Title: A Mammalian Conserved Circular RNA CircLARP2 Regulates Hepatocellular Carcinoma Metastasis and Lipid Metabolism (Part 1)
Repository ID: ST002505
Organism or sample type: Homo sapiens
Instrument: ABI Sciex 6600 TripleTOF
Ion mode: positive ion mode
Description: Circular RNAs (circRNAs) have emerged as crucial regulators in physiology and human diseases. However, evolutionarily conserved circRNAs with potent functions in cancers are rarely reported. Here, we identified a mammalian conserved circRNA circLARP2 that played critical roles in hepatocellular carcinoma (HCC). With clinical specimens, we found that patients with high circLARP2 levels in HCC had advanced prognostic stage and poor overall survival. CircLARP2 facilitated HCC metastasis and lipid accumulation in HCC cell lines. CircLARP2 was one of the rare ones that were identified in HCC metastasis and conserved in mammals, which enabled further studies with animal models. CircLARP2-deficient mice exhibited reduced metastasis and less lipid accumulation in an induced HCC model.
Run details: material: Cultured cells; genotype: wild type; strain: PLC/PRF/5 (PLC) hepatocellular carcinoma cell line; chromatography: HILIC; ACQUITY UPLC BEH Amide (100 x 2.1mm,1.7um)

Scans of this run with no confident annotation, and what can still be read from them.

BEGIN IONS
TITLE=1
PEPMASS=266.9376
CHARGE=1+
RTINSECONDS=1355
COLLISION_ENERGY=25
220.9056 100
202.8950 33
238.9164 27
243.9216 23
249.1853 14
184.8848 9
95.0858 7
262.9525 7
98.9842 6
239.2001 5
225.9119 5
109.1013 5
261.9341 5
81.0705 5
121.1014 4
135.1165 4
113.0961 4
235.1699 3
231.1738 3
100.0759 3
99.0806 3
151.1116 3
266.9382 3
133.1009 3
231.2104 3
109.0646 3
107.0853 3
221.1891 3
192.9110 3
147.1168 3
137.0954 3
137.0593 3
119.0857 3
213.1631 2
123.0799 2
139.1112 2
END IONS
Reads as inorganic or metal-containing ion. This scan alone may not settle the call. The spectrum may be mixed.

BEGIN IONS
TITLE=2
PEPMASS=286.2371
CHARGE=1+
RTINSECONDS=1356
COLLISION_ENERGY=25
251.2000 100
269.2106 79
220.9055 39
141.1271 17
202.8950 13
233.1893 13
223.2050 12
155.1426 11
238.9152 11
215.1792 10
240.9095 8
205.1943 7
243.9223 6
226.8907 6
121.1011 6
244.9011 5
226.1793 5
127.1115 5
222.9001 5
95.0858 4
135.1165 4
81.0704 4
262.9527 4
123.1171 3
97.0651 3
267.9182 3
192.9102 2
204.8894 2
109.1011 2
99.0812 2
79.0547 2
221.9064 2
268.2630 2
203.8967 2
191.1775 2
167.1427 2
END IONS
Likely formula C16H28O3 ([M+NH4]+, ion C16H32NO3+).
Peak assignments: m/z 95.0858 C7H11+; m/z 121.1011 C9H13+; m/z 127.1115 C8H15O+; m/z 135.1165 C10H15+; m/z 141.1271 C9H17O+; m/z 155.1426 C10H19O+; m/z 205.1943 C15H25+ (loss of CH7NO3); m/z 215.1792 C16H23+ (loss of H9NO3); m/z 223.2050 C15H27O+ (loss of CH5NO2); m/z 226.1793 C13H24NO2+ (loss of C3H8O); m/z 233.1893 C16H25O+ (loss of 2 H2O + NH3); m/z 251.2000 C16H27O2+ (loss of H2O + NH3); m/z 269.2106 C16H29O3+ (loss of NH3)

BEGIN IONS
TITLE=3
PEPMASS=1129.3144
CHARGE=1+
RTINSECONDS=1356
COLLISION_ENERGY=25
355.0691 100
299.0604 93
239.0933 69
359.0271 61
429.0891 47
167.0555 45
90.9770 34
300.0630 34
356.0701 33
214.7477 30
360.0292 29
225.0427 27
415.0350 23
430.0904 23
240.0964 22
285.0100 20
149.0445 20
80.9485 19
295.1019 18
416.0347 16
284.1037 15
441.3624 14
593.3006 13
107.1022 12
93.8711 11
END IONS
Reads as siloxane background ion.

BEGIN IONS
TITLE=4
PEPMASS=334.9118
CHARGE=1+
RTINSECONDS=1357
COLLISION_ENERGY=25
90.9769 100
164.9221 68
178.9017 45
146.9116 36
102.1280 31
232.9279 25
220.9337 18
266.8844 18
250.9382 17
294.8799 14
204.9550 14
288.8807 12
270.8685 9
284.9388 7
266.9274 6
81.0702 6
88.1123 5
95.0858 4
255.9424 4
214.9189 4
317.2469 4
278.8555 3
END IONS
Reads as inorganic or metal-containing ion.

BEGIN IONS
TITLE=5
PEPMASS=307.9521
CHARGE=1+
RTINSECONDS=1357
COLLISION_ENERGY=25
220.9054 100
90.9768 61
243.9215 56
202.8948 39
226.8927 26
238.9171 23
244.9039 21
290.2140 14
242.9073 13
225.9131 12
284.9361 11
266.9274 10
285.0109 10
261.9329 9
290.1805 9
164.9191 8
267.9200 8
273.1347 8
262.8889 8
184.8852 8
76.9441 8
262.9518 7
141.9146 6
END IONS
Reads as inorganic or metal-containing ion. The spectrum may be mixed.

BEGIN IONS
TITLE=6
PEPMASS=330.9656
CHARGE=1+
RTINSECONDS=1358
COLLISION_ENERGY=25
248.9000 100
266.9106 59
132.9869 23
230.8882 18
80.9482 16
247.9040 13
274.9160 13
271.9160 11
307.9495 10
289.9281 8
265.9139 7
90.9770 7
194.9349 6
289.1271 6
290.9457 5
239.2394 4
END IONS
Reads as inorganic or metal-containing ion.

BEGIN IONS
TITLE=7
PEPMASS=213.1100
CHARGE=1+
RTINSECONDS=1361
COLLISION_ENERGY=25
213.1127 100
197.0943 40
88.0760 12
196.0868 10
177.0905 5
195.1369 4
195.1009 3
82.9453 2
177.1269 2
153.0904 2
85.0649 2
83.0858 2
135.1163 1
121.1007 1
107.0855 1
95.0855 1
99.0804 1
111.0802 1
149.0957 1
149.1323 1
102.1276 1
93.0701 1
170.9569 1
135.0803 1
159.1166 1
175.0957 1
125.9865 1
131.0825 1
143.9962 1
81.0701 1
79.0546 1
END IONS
Neutral losses: 2 H2O to 177.0905. By mass alone: 88.0760 C4H10NO+. No confident formula. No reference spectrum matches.

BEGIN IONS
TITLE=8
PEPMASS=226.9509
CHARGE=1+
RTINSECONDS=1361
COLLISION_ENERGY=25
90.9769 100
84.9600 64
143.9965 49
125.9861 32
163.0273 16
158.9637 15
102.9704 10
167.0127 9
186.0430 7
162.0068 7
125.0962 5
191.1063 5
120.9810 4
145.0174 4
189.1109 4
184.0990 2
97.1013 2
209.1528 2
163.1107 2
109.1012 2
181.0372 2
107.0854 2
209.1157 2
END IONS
Reads as inorganic or metal-containing ion. This scan alone may not settle the call. The spectrum may be mixed.
